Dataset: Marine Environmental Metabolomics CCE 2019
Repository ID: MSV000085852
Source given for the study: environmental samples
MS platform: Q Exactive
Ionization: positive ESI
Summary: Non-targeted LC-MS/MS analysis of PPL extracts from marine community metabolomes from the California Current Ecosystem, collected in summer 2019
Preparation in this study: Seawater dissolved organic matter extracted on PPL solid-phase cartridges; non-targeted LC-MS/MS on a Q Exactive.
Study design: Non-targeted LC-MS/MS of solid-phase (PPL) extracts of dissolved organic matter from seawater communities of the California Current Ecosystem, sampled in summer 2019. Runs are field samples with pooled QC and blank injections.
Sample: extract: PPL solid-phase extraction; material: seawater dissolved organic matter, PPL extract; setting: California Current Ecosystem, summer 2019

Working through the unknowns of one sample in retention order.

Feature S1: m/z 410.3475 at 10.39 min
83.0862; 4 "C6H11+" | 85.1018; 43 "C6H13+" | 87.0445; 2 | 89.0603; 100 |
97.1017; 6 "C7H13+" | 99.1173; 4 "C7H15+" | 133.0860; 68 | 151.0966; 6 "C6H15O4+" |
155.1795; 2 | 177.1122; 13 | 195.1228; 4 "C8H19O5+" | 239.1488; 38 "C10H23O6+" |
243.2311; 2 | 252.0500; 5 | 253.0522; 5 | 287.2583; 3 |
323.1314; 3 | 393.2122; 5 | 393.3210; 37 "C21H45O6+ loss of NH3"
Call: Tentatively 2-[2-[2-[2-(2-undecoxyethoxy)ethoxy]ethoxy]ethoxy]ethanol, CCCCCCCCCCCOCCOCCOCCOCCOCCO or a related isomer (C21H44O6, [M+NH4]+). Class: Organooxygen compounds. (p = 0.66).
Possible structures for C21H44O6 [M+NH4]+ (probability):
2-[2-[2-[2-(2-undecoxyethoxy)ethoxy]ethoxy]ethoxy]ethanol, CCCCCCCCCCCOCCOCCOCCOCCOCCO 66%
CC(C)CCCCCCCCOCCOCCOCCOCCOCCO 5%
none of these 29%

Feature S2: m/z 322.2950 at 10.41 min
83.0861; 6 "C6H11+" | 85.1018; 83 "C6H13+" | 87.0447; 2 | 89.0603; 97 |
97.1017; 3 | 99.1173; 6 "C7H15+" | 107.0707; 5 "C4H11O3+" | 131.1068; 4 |
133.0860; 24 | 147.1016; 4 | 151.0965; 100 "C6H15O4+" | 165.1122; 4 |
229.2160; 3 | 278.1902; 24 | 286.1596; 2 | 287.2583; 3 |
304.1696; 4 | 305.2687; 30 "C17H37O4+ loss of NH3"
Call: Tentatively 2-[2-(2-undecoxyethoxy)ethoxy]ethanol, CCCCCCCCCCCOCCOCCOCCO or a related isomer (C17H36O4, [M+NH4]+). (p = 0.68).
Possible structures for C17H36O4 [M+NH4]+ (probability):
2-[2-(2-undecoxyethoxy)ethoxy]ethanol, CCCCCCCCCCCOCCOCCOCCO 68%
2-[2-[2-(9-methyldecoxy)ethoxy]ethoxy]ethanol, CC(C)CCCCCCCCOCCOCCOCCO 7%
none of these 25%

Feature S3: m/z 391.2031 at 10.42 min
149.0233; 4 | 251.0466; 100 "C12H12O4P+" | 321.1248; 36 "C17H22O4P+ loss of C5H10" | 391.2027; 14 "C22H32O4P+ (precursor)"
Call: C22H32O4P+; most likely C22H31O4P as [M+H]+. No structure assigned. Class: Organic phosphoric acids and derivatives. (p = 0.99).
Possible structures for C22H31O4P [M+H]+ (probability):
bis[4-(2-methylbutan-2-yl)phenyl] hydrogen phosphate, CCC(C)(C)c1ccc(OP(=O)(O)Oc2ccc(C(C)(C)CC)cc2)cc1 11%
none of these 89%

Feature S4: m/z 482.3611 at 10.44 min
75.0448; 2 | 83.0498; 2 | 85.0290; 14 "C4H5O2+" | 85.1018; 8 "C6H13+" |
86.0970; 10 "C5H12N+" | 87.0446; 18 "C4H7O2+" | 89.0602; 60 | 99.0445; 5 "C5H7O2+" |
104.1074; 100 "C5H14NO+" | 107.0706; 4 | 111.0444; 2 | 125.0000; 6 "C2H6O4P+" |
133.0860; 20 | 151.0965; 58 | 184.0733; 12 "C5H15NO4P+" | 195.1230; 2 |
243.2318; 2 | 305.2685; 39 | 319.2847; 3 | 349.2942; 3 |
482.3609; 18 "C24H53NO6P+ (precursor)"
Call: C24H53NO6P+; most likely C24H52NO6P as [M+H]+. No structure assigned. Class: Glycerophospholipids. (p = 0.85)

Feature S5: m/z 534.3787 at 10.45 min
81.0705; 3 "C6H9+" | 85.1018; 4 "C6H13+" | 89.0602; 22 | 93.0704; 3 "C7H9+" |
95.0497; 2 "C6H7O+" | 95.0859; 6 "C7H11+" | 107.0859; 4 "C8H11+" | 109.1015; 3 "C8H13+" |
112.0759; 6 "C6H10NO+" | 113.0963; 3 "C7H13O+" | 119.0859; 2 "C9H11+" | 121.1014; 2 "C9H13+" |
133.0860; 11 | 133.1010; 3 | 147.1167; 2 "C11H15+" | 156.1018; 2 "C8H14NO2+" |
159.1169; 2 "C12H15+" | 173.1328; 3 "C13H17+" | 177.1123; 3 | 190.1591; 2 "C13H20N+" |
208.1696; 10 "C13H22NO+" | 264.1957; 3 "C16H26NO2+" | 282.2067; 3 "C16H28NO3+" | 283.1753; 4 |
437.3470; 14 | 498.3578; 5 "C31H48NO4+ loss of 2 H2O" | 516.3686; 23 "C31H50NO5+ loss of H2O" | 534.3790; 100 "C31H52NO6+ (precursor)"
Call: C31H52NO6+; most likely C31H51NO6 as [M+H]+. No structure assigned. (p = 0.71)

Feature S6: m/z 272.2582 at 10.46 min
75.0271; 36 | 81.0705; 22 "C6H9+" | 83.0862; 9 "C6H11+" | 85.1018; 12 "C6H13+" |
93.0704; 5 "C7H9+" | 95.0860; 27 "C7H11+" | 97.1016; 6 "C7H13+" | 106.0688; 9 |
107.0861; 6 "C8H11+" | 109.0648; 2 | 109.1016; 16 "C8H13+" | 111.0809; 3 |
111.1170; 3 | 121.1013; 6 "C9H13+" | 123.1171; 9 "C9H15+" | 133.1014; 4 |
134.1045; 3 | 137.1325; 3 | 149.1325; 9 "C11H17+" | 211.2062; 4 "C14H27O+ loss of C2H7NO" |
224.2011; 32 "C14H26NO+ loss of C2H8O" | 230.2489; 6 "C14H32NO+ loss of C2H2O" | 240.2320; 6 "C15H30NO+ loss of CH4O" | 254.2478; 31 "C16H32NO+ loss of H2O" |
255.2318; 100 "C16H31O2+ loss of NH3" | 272.2582; 94 "C16H34NO2+ (precursor)"
Call: Tentatively Myristoyl Ethanolamide, CCCCCCCCCCCCCC(=O)NCCO or a related isomer (C16H33NO2, [M+H]+). Class: Organonitrogen compounds. (p = 0.61).
Possible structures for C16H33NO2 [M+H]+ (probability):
Myristoyl Ethanolamide, CCCCCCCCCCCCCC(=O)NCCO 61%
N-(3-hydroxypropyl)tridecanamide, CCCCCCCCCCCCC(=O)NCCCO 8%
none of these 31%

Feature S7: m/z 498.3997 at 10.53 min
83.0862; 3 | 85.1018; 24 "C6H13+" | 87.0448; 4 "C4H7O2+" | 89.0603; 100 "C4H9O2+" |
93.0704; 4 "C7H9+" | 95.0861; 3 | 97.1016; 5 "C7H13+" | 99.1175; 4 "C7H15+" |
102.0553; 14 | 107.0860; 5 "C8H11+" | 109.1015; 4 "C8H13+" | 115.0391; 3 |
117.0912; 7 "C6H13O2+" | 119.0860; 3 | 121.1012; 3 | 131.0706; 3 |
133.0860; 65 | 143.0702; 3 | 145.1011; 3 | 155.1794; 3 |
159.1173; 3 | 177.1121; 17 "C8H17O4+" | 239.1483; 3 | 243.2317; 6 "C15H31O2+" |
283.1750; 2 | 287.2572; 4 | 327.2011; 12 "C14H31O8+" | 481.3734; 17 "C25H53O8+ loss of NH3"
Call: Tentatively CCCCCCCCCCCOCCOCCOCCOCCOCCOCCOCCO or a related isomer (C25H52O8, [M+NH4]+). Class: Organooxygen compounds. (p = 0.50).
Possible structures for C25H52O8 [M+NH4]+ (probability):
CCCCCCCCCCCOCCOCCOCCOCCOCCOCCOCCO 37%
none of these 63%

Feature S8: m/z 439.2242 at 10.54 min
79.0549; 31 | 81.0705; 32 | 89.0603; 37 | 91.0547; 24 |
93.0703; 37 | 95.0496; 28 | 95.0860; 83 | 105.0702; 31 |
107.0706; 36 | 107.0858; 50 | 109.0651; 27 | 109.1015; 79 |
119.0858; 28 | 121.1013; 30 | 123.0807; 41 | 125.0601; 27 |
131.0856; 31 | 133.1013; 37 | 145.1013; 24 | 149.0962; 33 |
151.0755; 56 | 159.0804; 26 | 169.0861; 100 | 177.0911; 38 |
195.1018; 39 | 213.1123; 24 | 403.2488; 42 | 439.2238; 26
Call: Candidate ion formulas, none certain: C23H36O6P+ (95% of fragment height). The first would be C23H35O6P as [M+H]+. Under C23H36O6P+: fragment formulas: 195.1018 C11H15O3+, 177.0911 C11H13O2+, 169.0861 C9H13O3+, 159.0804 C11H11O+, 151.0755 C9H11O2+, 149.0962 C10H13O+, 131.0856 C10H11+, 125.0601 C7H9O2+, 123.0807 C8H11O+, 121.1013 C9H13+, 119.0858 C9H11+, 109.1015 C8H13+, 109.0651 C7H9O+, 107.0858 C8H11+, 107.0706 C4H11O3+, 105.0702 C8H9+, 95.0860 C7H11+, 95.0496 C6H7O+, 93.0703 C7H9+, 91.0547 C7H7+, 81.0705 C6H9+, 79.0549 C6H7+. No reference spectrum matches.

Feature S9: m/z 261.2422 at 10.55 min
79.0548; 2 | 81.0703; 4 | 85.1018; 72 "C6H13+" | 89.0603; 100 |
91.0549; 2 | 93.0706; 2 | 95.0858; 4 | 99.1172; 2 |
105.0705; 3 | 107.0707; 58 "C4H11O3+" | 109.1017; 5 "C8H13+" | 119.0857; 5 |
121.1012; 4 | 131.0860; 2 | 133.1015; 2 | 145.1013; 5 |
147.1172; 2 | 159.1168; 6 | 173.0967; 2 | 173.1331; 3 |
187.1116; 2 | 187.1485; 2 | 201.1644; 4 | 215.1799; 2 |
243.1746; 3
Call: Tentatively 2-(2-undecoxyethoxy)ethanol, CCCCCCCCCCCOCCOCCO or a related isomer (C15H32O3, [M+H]+). (p = 0.50).
Possible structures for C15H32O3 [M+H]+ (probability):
2-(2-undecoxyethoxy)ethanol, CCCCCCCCCCCOCCOCCO 24%
none of these 76%

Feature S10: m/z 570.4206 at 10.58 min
85.0289; 2 | 85.1018; 3 | 89.0603; 18 "C4H9O2+" | 95.0860; 3 |
133.0860; 12 | 177.1128; 3 | 227.2005; 100 "C14H27O2+" | 239.1485; 4 |
393.3206; 6 "C21H45O6+"
Call: Likely CCCCCCCCCCCC(=O)OCCOCCOCCOCCOCCOCCOCCOCCO or a close isomer (C28H56O10, [M+NH4]+). Class: Fatty Acyls. (p = 0.74).
Possible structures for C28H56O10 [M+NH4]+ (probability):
CCCCCCCCCCCC(=O)OCCOCCOCCOCCOCCOCCOCCOCCO 74%
none of these 26%

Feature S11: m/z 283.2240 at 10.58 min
81.0704; 5 "C6H9+" | 83.0862; 3 "C6H11+" | 89.0603; 26 | 93.0708; 3 "C7H9+" |
95.0860; 5 "C7H11+" | 107.0859; 4 "C8H11+" | 109.1016; 4 "C8H13+" | 119.0858; 4 |
121.1014; 4 "C9H13+" | 123.1176; 3 "C9H15+" | 131.0861; 2 | 133.0861; 12 |
133.1010; 5 | 135.0813; 2 | 135.1174; 3 "C10H15+" | 145.1014; 3 |
157.1021; 3 | 159.1170; 3 | 163.0764; 3 | 171.1174; 3 |
183.1179; 2 | 195.1186; 3 | 209.1341; 2 | 223.1493; 2 |
237.1656; 2 | 241.1603; 2 | 265.1606; 5 | 283.2261; 100 "C15H32NaO3+ (precursor)"
Call: C15H32NaO3+; most likely C15H32O3 as [M+Na]+. No structure assigned. Another ion of the same compound would help confirm this. (p = 0.89)

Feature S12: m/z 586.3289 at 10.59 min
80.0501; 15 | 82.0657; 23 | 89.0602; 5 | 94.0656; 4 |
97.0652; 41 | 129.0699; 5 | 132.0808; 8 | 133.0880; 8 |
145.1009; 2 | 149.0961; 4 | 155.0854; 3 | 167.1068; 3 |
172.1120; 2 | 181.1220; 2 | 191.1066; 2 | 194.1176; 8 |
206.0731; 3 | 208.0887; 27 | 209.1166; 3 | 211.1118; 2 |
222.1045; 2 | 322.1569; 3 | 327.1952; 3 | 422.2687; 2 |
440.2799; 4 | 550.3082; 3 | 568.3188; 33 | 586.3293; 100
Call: Neutral losses: H2O to 568.3188. By mass alone: 172.1120 C12H14N+, 155.0854 C12H11+, 149.0961 C10H13O+, 132.0808 C9H10N+, 129.0699 C10H9+, 97.0652 C6H9O+, 94.0656 C6H8N+, 89.0602 C4H9O2+, 82.0657 C5H8N+, 80.0501 C5H6N+. No confident formula. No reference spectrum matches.

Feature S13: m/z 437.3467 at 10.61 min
85.1017; 19 "C6H13+" | 87.0446; 3 | 89.0602; 100 "C4H9O2+" | 97.1016; 3 |
117.0912; 3 | 133.0860; 41 | 177.1121; 8 "C8H17O4+" | 283.1749; 4
Call: Tentatively CCCCCCCCCCCOCCOCCOCCOCCOCCOCCO or a related isomer (C23H48O7, [M+H]+). Class: Organooxygen compounds. (p = 0.58).
Possible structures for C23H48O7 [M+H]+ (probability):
CCCCCCCCCCCOCCOCCOCCOCCOCCOCCO 58%
none of these 42%

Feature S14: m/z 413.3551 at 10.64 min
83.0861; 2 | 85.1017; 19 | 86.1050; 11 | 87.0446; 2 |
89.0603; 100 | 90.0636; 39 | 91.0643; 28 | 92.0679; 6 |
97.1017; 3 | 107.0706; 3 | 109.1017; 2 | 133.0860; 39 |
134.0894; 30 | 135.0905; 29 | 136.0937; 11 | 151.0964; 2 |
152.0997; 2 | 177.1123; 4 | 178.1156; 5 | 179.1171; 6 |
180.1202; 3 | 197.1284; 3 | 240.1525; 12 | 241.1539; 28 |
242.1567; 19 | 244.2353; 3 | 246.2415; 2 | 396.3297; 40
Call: Neutral losses: NH3 to 396.3297. By mass alone: 89.0603 C4H9O2+, 85.1017 C6H13+. No confident formula. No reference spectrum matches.

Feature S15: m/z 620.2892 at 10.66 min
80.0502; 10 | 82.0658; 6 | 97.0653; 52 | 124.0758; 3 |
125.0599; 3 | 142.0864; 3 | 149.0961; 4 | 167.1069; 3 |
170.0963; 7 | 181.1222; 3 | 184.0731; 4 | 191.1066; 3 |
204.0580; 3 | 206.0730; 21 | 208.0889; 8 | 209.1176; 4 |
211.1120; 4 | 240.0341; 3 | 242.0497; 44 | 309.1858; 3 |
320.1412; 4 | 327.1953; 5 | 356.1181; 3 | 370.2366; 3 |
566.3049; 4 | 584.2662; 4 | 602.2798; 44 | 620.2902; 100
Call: Neutral losses: H2O to 602.2798. By mass alone: 170.0963 C12H12N+, 149.0961 C10H13O+, 142.0864 C7H12NO2+, 97.0653 C6H9O+, 82.0658 C5H8N+, 80.0502 C5H6N+. No confident formula. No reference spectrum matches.

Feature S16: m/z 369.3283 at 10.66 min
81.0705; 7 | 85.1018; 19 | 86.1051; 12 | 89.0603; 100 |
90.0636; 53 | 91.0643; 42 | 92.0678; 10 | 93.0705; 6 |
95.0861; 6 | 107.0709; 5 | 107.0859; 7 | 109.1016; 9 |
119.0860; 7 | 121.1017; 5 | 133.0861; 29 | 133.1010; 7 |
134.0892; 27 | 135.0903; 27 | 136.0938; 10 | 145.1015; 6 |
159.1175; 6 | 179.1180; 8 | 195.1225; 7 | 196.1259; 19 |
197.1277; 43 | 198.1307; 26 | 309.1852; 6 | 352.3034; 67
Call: Neutral losses: NH3 to 352.3034. By mass alone: 159.1175 C12H15+, 121.1017 C9H13+, 119.0860 C9H11+, 109.1016 C8H13+, 107.0859 C8H11+, 107.0709 C4H11O3+, 95.0861 C7H11+, 93.0705 C7H9+, 89.0603 C4H9O2+, 85.1018 C6H13+, 81.0705 C6H9+. No confident formula. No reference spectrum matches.

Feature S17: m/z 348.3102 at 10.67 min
81.0705; 3 | 83.0861; 4 "C6H11+" | 84.0814; 2 | 85.1018; 17 "C6H13+" |
89.0603; 94 | 91.0550; 3 | 95.0860; 5 "C7H11+" | 97.1013; 2 |
105.0702; 4 | 107.0706; 5 "C4H11O3+" | 107.0859; 4 | 109.1015; 5 "C8H13+" |
111.1175; 2 | 119.0857; 4 | 121.1013; 5 "C9H13+" | 133.0861; 32 |
133.1016; 5 | 137.0967; 2 | 145.1018; 3 | 147.1167; 2 |
151.0966; 100 "C6H15O4+" | 157.1026; 2 | 170.0814; 3 | 173.1323; 3 |
201.1628; 2 | 243.2338; 2 | 299.2007; 3 | 305.2688; 24 "C17H37O4+ loss of C2H5N"
Call: Tentative composition C19H42NO4+. (p = 0.62).
Possible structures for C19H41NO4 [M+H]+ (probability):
2-[2-[2-(2-undecoxyethoxy)ethoxy]ethoxy]ethanamine, CCCCCCCCCCCOCCOCCOCCOCCN 14%
none of these 86%

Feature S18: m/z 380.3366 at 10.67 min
83.0861; 4 | 85.1018; 42 "C6H13+" | 87.0446; 2 | 89.0603; 100 |
97.1017; 3 | 99.1173; 4 | 107.0707; 6 "C4H11O3+" | 111.1172; 3 |
131.1067; 2 | 133.0860; 51 | 151.0965; 8 "C6H15O4+" | 177.1122; 11 |
195.1227; 60 "C8H19O5+" | 363.3105; 53 "C20H43O5+ loss of NH3"
Call: Likely 3,6,9,12-Tetraoxatetracosan-1-ol, CCCCCCCCCCCCOCCOCCOCCOCCO or a close isomer (C20H42O5, [M+NH4]+). Class: Organooxygen compounds. (p = 0.83).
Possible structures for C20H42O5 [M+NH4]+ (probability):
3,6,9,12-Tetraoxatetracosan-1-ol, CCCCCCCCCCCCOCCOCCOCCOCCO 83%
2-[2-[2-[2-(3-methylundecoxy)ethoxy]ethoxy]ethoxy]ethanol, CCCCCCCCC(C)CCOCCOCCOCCOCCO 6%
none of these 11%

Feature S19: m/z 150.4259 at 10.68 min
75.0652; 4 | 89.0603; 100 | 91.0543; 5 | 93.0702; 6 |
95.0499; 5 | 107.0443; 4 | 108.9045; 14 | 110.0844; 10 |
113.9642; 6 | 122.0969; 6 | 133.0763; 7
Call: No confident formula. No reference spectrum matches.
